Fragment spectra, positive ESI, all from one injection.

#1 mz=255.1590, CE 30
111.0440(100) C6H7O2+
237.1867(69)
123.0798(57) C8H11O+
95.0848(55) C7H11+
235.9465(52)
161.1644(52)
139.1116(51) C9H15O+
109.1007(49) C8H13+
219.1030(47)
191.1818(46)
Assignment: Best ion formula, uncertain: C14H23O4+. The spectrum may be mixed. Retention time: 114 s.

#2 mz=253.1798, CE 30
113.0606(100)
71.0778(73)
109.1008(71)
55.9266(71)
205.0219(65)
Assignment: Composition C15H25O3+; not identified further. This scan alone may not settle the call. Some main peaks are unassigned, so the spectrum may be mixed. The spectrum may be mixed. Retention time: 114 s.

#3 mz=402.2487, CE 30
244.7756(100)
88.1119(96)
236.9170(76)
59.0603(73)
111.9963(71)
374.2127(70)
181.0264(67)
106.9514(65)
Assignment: Best ion formula, uncertain: C20H36NO7+. This scan alone may not settle the call. Some main peaks are unassigned, so the spectrum may be mixed. The spectrum may be mixed. Retention time: 114 s.

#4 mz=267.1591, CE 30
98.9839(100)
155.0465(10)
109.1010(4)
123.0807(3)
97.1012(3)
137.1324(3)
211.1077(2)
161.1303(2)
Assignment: Composition C15H23O4+; not identified further. This scan alone may not settle the call. Some main peaks are unassigned, so the spectrum may be mixed. The spectrum may be mixed. Retention time: 114 s.

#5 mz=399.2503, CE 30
199.0733(100) C6H16O5P+
57.0700(59) C4H9+
101.0963(57) C6H13O+
83.0851(51) C6H11+
278.0548(44)
193.1610(40)
Assignment: [M+H]+ of C18H39O7P, probably Tri(butoxyethyl)phosphate, CCCCOCCOP(=O)(OCCOCCCC)OCCOCCCC. Likely class: Organic phosphoric acids and derivatives. The spectrum may be mixed. Retention time: 115 s.
Possible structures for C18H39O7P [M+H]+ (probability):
- Tri(butoxyethyl)phosphate, CCCCOCCOP(=O)(OCCOCCCC)OCCOCCCC 0.79
- tris[2-(2-methylpropoxy)ethyl] phosphate, CC(C)COCCOP(=O)(OCCOCC(C)C)OCCOCC(C)C 0.04
- something else 0.17

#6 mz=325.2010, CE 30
127.1117(100) C8H15O+
123.0806(46) C8H11O+
109.1013(45) C8H13+
169.0855(34) C9H13O3+
254.1376(28)
82.0666(28)
176.9088(27)
63.0945(23)
Assignment: Best ion formula, uncertain: C18H29O5+. This scan alone may not settle the call. The spectrum may be mixed. Retention time: 115 s.
Possible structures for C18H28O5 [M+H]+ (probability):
- Hymeglusin, CC(=CC(=O)O)C=C(C)CC(C)CCCCC1OC(=O)C1CO 0.13
- something else 0.87

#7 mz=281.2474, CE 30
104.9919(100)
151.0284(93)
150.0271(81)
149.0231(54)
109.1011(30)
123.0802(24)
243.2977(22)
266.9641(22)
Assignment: Best ion formula, uncertain: C18H33O2+. This scan alone may not settle the call. Some main peaks are unassigned, so the spectrum may be mixed. The spectrum may be mixed. Retention time: 115 s.

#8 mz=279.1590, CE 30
149.0231(100) C8H5O3+
57.0698(3)
Assignment: [M+H]+ of C16H22O4; a weak lead is Dibutyl phthalate, CCCCOC(=O)c1ccccc1C(=O)OCCCC or something close to it. Likely class: Benzene and substituted derivatives. Retention time: 115 s.
Possible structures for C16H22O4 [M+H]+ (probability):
- Dibutyl phthalate, CCCCOC(=O)c1ccccc1C(=O)OCCCC 0.55
- Diisobutyl phthalate, CC(C)COC(=O)c1ccccc1C(=O)OCC(C)C 0.11
- something else 0.34

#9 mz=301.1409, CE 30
301.1411(100) C16H22NaO4+ (precursor)
95.9842(3) C4O3+•
253.0931(3)
Assignment: Ion C16H22NaO4+, likely [M+Na]+ of C16H22O4; structure open. This scan alone may not settle the call. Retention time: 115 s.
Possible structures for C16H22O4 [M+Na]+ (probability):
- Dibutyl phthalate, CCCCOC(=O)c1ccccc1C(=O)OCCCC 0.29
- Dibutyl terephthalate, CCCCOC(=O)c1ccc(C(=O)OCCCC)cc1 0.09
- Diisobutyl phthalate, CC(C)COC(=O)c1ccccc1C(=O)OCC(C)C 0.05
- something else 0.57

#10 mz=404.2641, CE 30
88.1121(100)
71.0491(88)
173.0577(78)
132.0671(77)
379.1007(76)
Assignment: Best ion formula, uncertain: C20H38NO7+. This scan alone may not settle the call. Some main peaks are unassigned, so the spectrum may be mixed. The spectrum may be mixed. Retention time: 116 s.

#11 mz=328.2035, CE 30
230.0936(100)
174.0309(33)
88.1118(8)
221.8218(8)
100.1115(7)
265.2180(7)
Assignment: Small ions: 100.1115 C6H14N+, 88.1118 C5H14N+. Ranked ion formulas (unconfirmed): C17H31NO3P+ (80% of fragment height). Retention time: 116 s.

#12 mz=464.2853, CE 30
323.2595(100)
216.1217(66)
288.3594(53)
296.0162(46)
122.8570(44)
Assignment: Best ion formula, uncertain: C22H42NO9+. Another ion of the same compound would help confirm this. Retention time: 116 s.

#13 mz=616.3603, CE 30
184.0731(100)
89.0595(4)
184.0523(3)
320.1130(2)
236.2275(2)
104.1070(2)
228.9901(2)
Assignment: Ranked ion formulas (unconfirmed): C31H55NO9P+ (86% of fragment height). If right, neutral C31H54NO9P, [M+H]+. Retention time: 116 s.

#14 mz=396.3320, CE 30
89.0595(100) C4H9O2+
239.1499(67)
119.0857(66) C9H11+
133.0861(60) C6H13O3+
85.1009(48) C6H13+
385.4398(44)
71.0851(39) C5H11+
95.0854(39) C7H11+
264.3100(35)
66.9125(34)
Assignment: [M+NH4]+ of C20H42O6; a weak lead is 2-[2-[2-[2-(2-decoxyethoxy)ethoxy]ethoxy]ethoxy]ethanol, CCCCCCCCCCOCCOCCOCCOCCOCCO or something close to it. The spectrum may be mixed. Retention time: 116 s.
Possible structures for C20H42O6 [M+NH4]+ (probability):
- 2-[2-[2-[2-(2-decoxyethoxy)ethoxy]ethoxy]ethoxy]ethanol, CCCCCCCCCCOCCOCCOCCOCCOCCO 0.59
- something else 0.41

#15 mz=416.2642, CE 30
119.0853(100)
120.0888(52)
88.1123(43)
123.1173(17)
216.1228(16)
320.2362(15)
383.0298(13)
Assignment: Small ions: 119.0853 C9H11+, 88.1123 C5H14N+. The spectrum may be mixed. Retention time: 116 s.

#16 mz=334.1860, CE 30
120.0573(100) C8H8O+•
97.0646(20) C6H9O+
123.1167(19) C9H15+
113.0595(13) C6H9O2+
101.0594(11) C5H9O2+
131.0702(7) C6H11O3+
115.0751(7) C6H11O2+
111.0802(6) C7H11O+
99.0437(6) C5H7O2+
95.0854(5) C7H11+
Assignment: Ion C15H28NO7+, likely [M+NH4]+ of C15H24O7; structure open. This scan alone may not settle the call. The spectrum may be mixed. Retention time: 117 s.

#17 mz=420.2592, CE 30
123.0800(100) C8H11O+
115.0754(89) C6H11O2+
410.7524(84)
99.0434(81) C5H7O2+
127.9832(80)
77.0522(76)
60.8912(70)
113.0595(69) C6H9O2+
Assignment: Composition C20H38NO8+; not identified further. This scan alone may not settle the call. Retention time: 117 s.

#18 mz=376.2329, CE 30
334.7275(100)
102.0914(71) C5H12NO+
99.0439(62) C5H7O2+
97.0645(53) C6H9O+
113.0593(47) C6H9O2+
123.0804(42) C8H11O+
60.0813(38) C3H10N+
202.1076(36) C9H16NO4+
259.8269(33)
284.1857(31) C15H26NO4+ (loss of C3H8O3)
Assignment: Best ion formula, uncertain: C18H34NO7+. This scan alone may not settle the call. Retention time: 117 s.

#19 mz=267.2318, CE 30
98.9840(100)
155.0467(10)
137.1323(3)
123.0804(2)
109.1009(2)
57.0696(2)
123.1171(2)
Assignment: Composition C17H31O2+; not identified further. This scan alone may not settle the call. Some main peaks are unassigned, so the spectrum may be mixed. The spectrum may be mixed. Retention time: 117 s.

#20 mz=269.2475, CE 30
109.1009(100) C8H13+
123.1167(82) C9H15+
69.0697(79) C5H9+
137.1329(77) C10H17+
151.1478(58) C11H19+
191.1798(52) C14H23+ (loss of C3H10O2)
121.1008(47) C9H13+
149.1331(43)
123.0809(40) C8H11O+
100.9884(36)
Assignment: Best ion formula, uncertain: C17H33O2+. The spectrum may be mixed. Retention time: 117 s.
Possible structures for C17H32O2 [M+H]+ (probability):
- CCC1(O)CCC2C(C)(C)CCCC2(C)C1CCO 0.38
- CC(O)CC1C(C)(O)CCC2C(C)(C)CCCC21C 0.11
- CC(CO)C1C(C)(O)CCC2C(C)(C)CCCC21C 0.08
- CC1(C)CCCC2(C)C1CCCC(C)(O)C2CCO 0.06
- CC(C)C1C(O)CC2C(C)(C)CCCC2(C)C1CO 0.03
- something else 0.34

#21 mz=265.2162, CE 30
165.1273(100) C11H17O+
265.2158(94) C17H29O2+ (precursor)
83.0859(65) C6H11+
Assignment: Composition C17H29O2+; not identified further. This scan alone may not settle the call. Retention time: 117 s.

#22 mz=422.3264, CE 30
422.3262(100) C25H44NO4+ (precursor)
85.0283(65) C4H5O2+
60.0807(51) C3H10N+
97.0645(50) C6H9O+
97.9899(34)
313.1618(34)
Assignment: Best ion formula, uncertain: C25H44NO4+. This scan alone may not settle the call. The spectrum may be mixed. Retention time: 117 s.

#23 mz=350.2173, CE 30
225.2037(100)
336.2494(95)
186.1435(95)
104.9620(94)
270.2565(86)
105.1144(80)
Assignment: Composition C16H32NO7+; not identified further. This scan alone may not settle the call. Some main peaks are unassigned, so the spectrum may be mixed. Retention time: 117 s.

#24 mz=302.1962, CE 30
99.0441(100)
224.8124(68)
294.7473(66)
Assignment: Best ion formula, uncertain: C15H28NO5+. The spectrum may be mixed. Retention time: 117 s.

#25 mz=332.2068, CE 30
169.0861(100) C9H13O3+
215.1266(41) C11H19O4+
167.1084(40)
111.0809(40) C7H11O+
60.0206(34)
271.2523(32)
Assignment: Best ion formula, uncertain: C16H30NO6+. This scan alone may not settle the call. The spectrum may be mixed. Retention time: 117 s.

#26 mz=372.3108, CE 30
88.1120(100) C5H14N+
120.0574(65) C8H8O+•
372.3093(53) C21H42NO4+ (precursor)
123.1171(46) C9H15+
85.0282(45) C4H5O2+
230.1569(31)
59.0605(30)
103.0951(27)
141.0912(26) C8H13O2+
Assignment: Best ion formula, uncertain: C21H42NO4+. This scan alone may not settle the call. The spectrum may be mixed. Retention time: 117 s.

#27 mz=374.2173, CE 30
255.2319(100) C16H31O2+
109.0648(24) C7H9O+
123.1169(23) C9H15+
81.0699(20) C6H9+
88.1117(18) C5H14N+
317.1314(18)
169.0852(18) C9H13O3+
Assignment: Best ion formula, uncertain: C18H32NO7+. The spectrum may be mixed. Retention time: 117 s.

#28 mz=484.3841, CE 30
133.0860(100) C6H13O3+
89.0597(99) C4H9O2+
225.1117(52) C12H17O4+
434.7104(39)
85.1011(35) C6H13+
Assignment: Best ion formula, uncertain: C24H54NO8+. Retention time: 117 s.
Possible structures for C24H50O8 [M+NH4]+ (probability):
- CCCCCCCCCCOCCOCCOCCOCCOCCOCCOCCO 0.34
- something else 0.66

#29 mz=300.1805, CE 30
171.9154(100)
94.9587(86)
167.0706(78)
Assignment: Best ion formula, uncertain: C15H26NO5+. This scan alone may not settle the call. The spectrum may be mixed. Retention time: 117 s.

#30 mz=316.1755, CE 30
102.0913(100) C5H12NO+
111.0445(36) C6H7O2+
75.0860(32)
240.1536(31)
182.9010(31)
216.1236(30) C10H18NO4+
155.1579(28)
Assignment: Composition C15H26NO6+; not identified further. This scan alone may not settle the call. The spectrum may be mixed. Retention time: 118 s.

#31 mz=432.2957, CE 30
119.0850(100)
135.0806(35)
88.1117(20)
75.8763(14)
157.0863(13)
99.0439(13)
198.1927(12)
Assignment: Ranked ion formulas (unconfirmed): C22H42NO7+ (69% of fragment height). If C22H42NO7+: fragment formulas: 157.0863 C8H13O3+, 135.0806 C9H11O+, 119.0850 C9H11+, 99.0439 C5H7O2+, 88.1117 C5H14N+. The spectrum may be mixed. Retention time: 118 s.

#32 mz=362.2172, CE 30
99.0439(100) C5H7O2+
113.0598(55) C6H9O2+
97.0646(45) C6H9O+
51.0386(29)
101.0593(28) C5H9O2+
Assignment: Ion C17H32NO7+, likely [M+NH4]+ of C17H28O7; structure open. Retention time: 118 s.
Possible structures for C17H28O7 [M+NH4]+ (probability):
- [6-oxo-6-(2-prop-2-enoyloxyethoxy)hexyl] 6-hydroxyhexanoate, C=CC(=O)OCCOC(=O)CCCCCOC(=O)CCCCCO 0.34
- something else 0.66

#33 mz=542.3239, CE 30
184.0731(100) C5H15NO4P+
86.0963(3)
185.0770(3)
104.1068(3)
Assignment: Probably LPC 20:5, C28H48NO7P, as [M+H]+. Retention time: 118 s.

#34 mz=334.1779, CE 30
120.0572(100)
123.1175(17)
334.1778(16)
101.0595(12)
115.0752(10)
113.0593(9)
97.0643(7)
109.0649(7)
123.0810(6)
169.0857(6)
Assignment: Ranked ion formulas (unconfirmed): C15H29NO5P+ (83% of fragment height). If right, neutral C15H28NO5P, [M+H]+. If C15H29NO5P+: fragment formulas: 123.1175 C9H15+, 123.0810 C8H11O+, 115.0752 C6H11O2+, 113.0593 C6H9O2+, 109.0649 C7H9O+, 101.0595 C5H9O2+, 97.0643 C6H9O+. The spectrum may be mixed. Retention time: 118 s.

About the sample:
Organism: Caenorhabditis elegans
Instrument: Thermo Orbitrap ID-X Tribrid
Study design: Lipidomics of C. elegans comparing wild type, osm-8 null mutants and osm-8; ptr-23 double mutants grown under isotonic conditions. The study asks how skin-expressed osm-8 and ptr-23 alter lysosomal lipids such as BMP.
This injection: time: day 1 adult; method: positive mode lipidomics, C18; genotype: osm-8(dr170) ptr-23(dr180) double mutant; material: whole worms (day 1 adults); medium: NGM plates with OP50, 51 mM NaCl
Dataset: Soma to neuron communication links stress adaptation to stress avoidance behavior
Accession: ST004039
